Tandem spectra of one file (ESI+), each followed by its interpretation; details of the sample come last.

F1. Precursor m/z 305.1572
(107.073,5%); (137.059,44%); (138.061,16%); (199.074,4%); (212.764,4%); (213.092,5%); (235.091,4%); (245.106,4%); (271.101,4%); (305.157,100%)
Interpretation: Tentatively Hexaethylene glycol, OCCOCCOCCOCCOCCOCCO or a related isomer (C12H26O7, [M+Na]+). Another ion of the same compound would help confirm this. Confidence 0.66. Eluted at 138 s.

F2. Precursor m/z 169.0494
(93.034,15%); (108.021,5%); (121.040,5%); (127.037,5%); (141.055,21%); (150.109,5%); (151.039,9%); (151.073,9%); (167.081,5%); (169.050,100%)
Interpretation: Ion formula probably C8H9O4+. Eluted at 138 s.

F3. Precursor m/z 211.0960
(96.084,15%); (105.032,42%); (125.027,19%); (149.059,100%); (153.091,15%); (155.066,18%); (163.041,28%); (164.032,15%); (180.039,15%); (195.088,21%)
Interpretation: Composition C11H15O4+; not identified further. A better scan would help confirm this. Much of the strong signal is not assigned to this ion. Eluted at 140 s.

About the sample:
Species: Homo sapiens
Instrument: maXis (Bruker Daltonics maXis series)
Preparation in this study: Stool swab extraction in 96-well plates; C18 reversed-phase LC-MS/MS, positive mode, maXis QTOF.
Material: human stool
Dataset: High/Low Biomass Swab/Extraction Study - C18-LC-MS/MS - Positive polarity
Tags: HighBiomass, LowBiomass
Repository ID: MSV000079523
